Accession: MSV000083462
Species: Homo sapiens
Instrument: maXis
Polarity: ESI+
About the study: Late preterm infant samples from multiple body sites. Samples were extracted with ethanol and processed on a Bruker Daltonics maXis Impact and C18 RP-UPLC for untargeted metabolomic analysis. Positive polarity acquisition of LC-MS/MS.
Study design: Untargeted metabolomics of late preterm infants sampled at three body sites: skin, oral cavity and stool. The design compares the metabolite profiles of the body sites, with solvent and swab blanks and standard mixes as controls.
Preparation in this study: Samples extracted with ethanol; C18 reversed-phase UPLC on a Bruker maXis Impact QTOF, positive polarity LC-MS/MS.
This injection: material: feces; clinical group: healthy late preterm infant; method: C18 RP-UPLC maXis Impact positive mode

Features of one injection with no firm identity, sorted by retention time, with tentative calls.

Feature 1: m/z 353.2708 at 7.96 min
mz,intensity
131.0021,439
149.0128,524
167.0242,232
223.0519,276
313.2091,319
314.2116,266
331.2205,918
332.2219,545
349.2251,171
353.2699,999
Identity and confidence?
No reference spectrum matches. Formula: undetermined.

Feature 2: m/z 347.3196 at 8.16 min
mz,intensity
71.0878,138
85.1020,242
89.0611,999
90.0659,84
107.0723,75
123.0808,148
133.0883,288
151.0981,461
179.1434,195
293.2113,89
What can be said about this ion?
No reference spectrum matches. Formula: undetermined. Low-mass fragments fit 89.0611 C4H9O2+, 85.1020 C6H13+. Commonly read as 89.0611 (polyethylene glycol unit), though other structures fit.

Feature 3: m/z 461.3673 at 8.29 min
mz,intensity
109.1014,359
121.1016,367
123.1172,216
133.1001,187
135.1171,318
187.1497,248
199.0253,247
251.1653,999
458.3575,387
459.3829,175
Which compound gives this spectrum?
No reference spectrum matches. Formula: undetermined. Low-mass fragments fit 135.1171 C10H15+, 123.1172 C9H15+, 121.1016 C9H13+, 109.1014 C8H13+.

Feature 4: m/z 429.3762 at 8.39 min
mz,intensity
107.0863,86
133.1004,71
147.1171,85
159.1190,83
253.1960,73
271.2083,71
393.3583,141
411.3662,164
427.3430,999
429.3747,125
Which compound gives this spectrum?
Best ion formula, uncertain: C29H49O2+. This scan alone may not settle the call. Much of the strong signal is not assigned to this ion.

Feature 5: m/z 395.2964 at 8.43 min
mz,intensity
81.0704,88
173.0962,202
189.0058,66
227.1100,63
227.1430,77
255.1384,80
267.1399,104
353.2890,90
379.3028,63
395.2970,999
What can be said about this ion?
Best ion formula, uncertain: C27H39O2+. This spectrum alone may not be enough to confirm it. Confidence 0.53.
Assigned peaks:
  395.2970 = C27H39O2+ precursor
  255.1384 = C17H19O2+
  227.1430 = C16H19O+
  173.0962 = C12H13O+
  81.0704 = C6H9+

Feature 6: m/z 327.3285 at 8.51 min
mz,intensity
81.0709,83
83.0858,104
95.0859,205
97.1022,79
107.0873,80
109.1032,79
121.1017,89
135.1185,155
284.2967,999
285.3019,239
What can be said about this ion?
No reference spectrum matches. Formula: undetermined. Low-mass fragments fit 121.1017 C9H13+, 97.1022 C7H13+, 95.0859 C7H11+, 83.0858 C6H11+, 81.0709 C6H9+.

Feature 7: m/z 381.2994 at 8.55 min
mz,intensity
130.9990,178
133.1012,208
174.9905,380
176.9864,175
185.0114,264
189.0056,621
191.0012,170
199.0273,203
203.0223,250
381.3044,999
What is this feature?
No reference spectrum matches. Formula: undetermined.

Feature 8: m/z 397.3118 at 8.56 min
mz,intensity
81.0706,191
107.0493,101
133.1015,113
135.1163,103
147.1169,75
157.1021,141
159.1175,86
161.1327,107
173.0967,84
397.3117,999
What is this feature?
Best ion formula, uncertain: C27H41O2+. This scan alone may not settle the call. Confidence 0.60.
Assigned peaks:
  397.3117 = C27H41O2+ precursor
  173.0967 = C12H13O+
  161.1327 = C12H17+
  159.1175 = C12H15+
  157.1021 = C12H13+
  147.1169 = C11H15+
  135.1163 = C10H15+
  133.1015 = C10H13+
  107.0493 = C7H7O+
  81.0706 = C6H9+
